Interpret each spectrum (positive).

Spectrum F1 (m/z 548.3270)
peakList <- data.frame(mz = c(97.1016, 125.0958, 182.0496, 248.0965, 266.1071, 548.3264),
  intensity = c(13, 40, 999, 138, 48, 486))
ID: Tentative formulas, best first: C27H52NO6P2+ 0.39. Elutes at 14.0 min.

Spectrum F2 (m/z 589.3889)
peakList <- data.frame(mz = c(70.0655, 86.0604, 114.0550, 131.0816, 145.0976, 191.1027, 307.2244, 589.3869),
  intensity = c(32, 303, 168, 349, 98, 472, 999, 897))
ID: By mass alone: 114.0550 C5H8NO2+, 86.0604 C4H8NO+. Elutes at 14.0 min.

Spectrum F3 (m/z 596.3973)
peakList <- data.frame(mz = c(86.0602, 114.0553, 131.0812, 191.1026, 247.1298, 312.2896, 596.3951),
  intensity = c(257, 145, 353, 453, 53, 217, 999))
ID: By mass alone: 131.0812 C5H11N2O2+, 114.0553 C5H8NO2+, 86.0602 C4H8NO+. Elutes at 14.4 min.

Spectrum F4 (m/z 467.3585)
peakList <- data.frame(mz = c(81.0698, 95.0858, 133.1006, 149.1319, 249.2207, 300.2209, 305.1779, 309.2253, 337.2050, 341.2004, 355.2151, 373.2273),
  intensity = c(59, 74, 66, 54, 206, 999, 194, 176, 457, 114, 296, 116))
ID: By mass alone: 149.1319 C11H17+, 133.1006 C10H13+, 95.0858 C7H11+, 81.0698 C6H9+. Elutes at 14.7 min.

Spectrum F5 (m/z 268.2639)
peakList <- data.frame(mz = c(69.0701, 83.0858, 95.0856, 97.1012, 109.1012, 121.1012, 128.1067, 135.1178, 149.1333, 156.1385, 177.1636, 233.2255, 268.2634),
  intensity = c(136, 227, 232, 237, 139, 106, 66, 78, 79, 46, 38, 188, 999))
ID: Tentatively the lipid FA 17:1 amide (C17H33NO, [M+H]+). Elutes at 15.0 min.
Peak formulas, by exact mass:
69.0701: C5H9+
83.0858: C6H11+
95.0856: C7H11+
97.1012: C7H13+
109.1012: C8H13+
121.1012: C9H13+
128.1067: C7H14NO+
135.1178: C10H15+
156.1385: C9H18NO+
233.2255: C17H29+ loss of H2O + NH3
268.2634: C17H34NO+ precursor

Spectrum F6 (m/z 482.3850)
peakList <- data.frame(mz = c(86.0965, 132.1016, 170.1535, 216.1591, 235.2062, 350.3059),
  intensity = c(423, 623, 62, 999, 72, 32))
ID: Tentative formulas, best first: C28H52NO5+ 0.84. If C28H52NO5+: fragment formulas: 235.2062 C16H27O+, 216.1591 C11H22NO3+, 170.1535 C10H20NO+, 132.1016 C6H14NO2+, 86.0965 C5H12N+. Elutes at 17.1 min.

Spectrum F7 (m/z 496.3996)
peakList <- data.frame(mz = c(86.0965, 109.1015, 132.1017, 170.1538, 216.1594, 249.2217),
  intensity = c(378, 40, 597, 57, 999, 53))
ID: [M+H]+ of C29H53NO5; a weak lead is Orlistat, CCCCCCCCCCCC(CC1OC(=O)C1CCCCCC)OC(=O)C(CC(C)C)NC=O or something close to it. Class: Carboxylic acids and derivatives. Elutes at 17.8 min.
Peak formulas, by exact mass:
86.0965: C5H12N+
109.1015: C8H13+
132.1017: C6H14NO2+
170.1538: C10H20NO+
216.1594: C11H22NO3+
249.2217: C17H29O+
Possible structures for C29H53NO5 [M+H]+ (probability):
Orlistat, CCCCCCCCCCCC(CC1OC(=O)C1CCCCCC)OC(=O)C(CC(C)C)NC=O (0.11)
CCCCCCCCCCCC1CC(OC(=O)C(CC(C)C)NC=O)C(CCCCCC)C(=O)O1 (0.08)
CCCCCCC1C(=O)OC1CCCCCCCCCCCC(C)OC(=O)C(CC(C)C)NC=O (0.06)
CCCCCCCCCCCC(CC1OC(=O)C1CCCCCC)OC(=O)C(NC=O)C(C)CC (0.05)
something else (0.70)

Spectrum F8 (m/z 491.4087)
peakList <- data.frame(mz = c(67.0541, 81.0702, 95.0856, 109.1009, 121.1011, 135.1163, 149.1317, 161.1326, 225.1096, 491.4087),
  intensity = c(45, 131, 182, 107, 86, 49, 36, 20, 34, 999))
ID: Best ion formula, uncertain: C31H55O4+. Elutes at 18.3 min.
Peak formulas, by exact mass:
67.0541: C5H7+
81.0702: C6H9+
95.0856: C7H11+
109.1009: C8H13+
121.1011: C9H13+
135.1163: C10H15+
149.1317: C11H17+
161.1326: C12H17+
491.4087: C31H55O4+ precursor

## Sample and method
Species: Pseudoalteromonas
MS platform: impact II
Medium: agar
Strain: DL2-H1
Extract: Wet
Study: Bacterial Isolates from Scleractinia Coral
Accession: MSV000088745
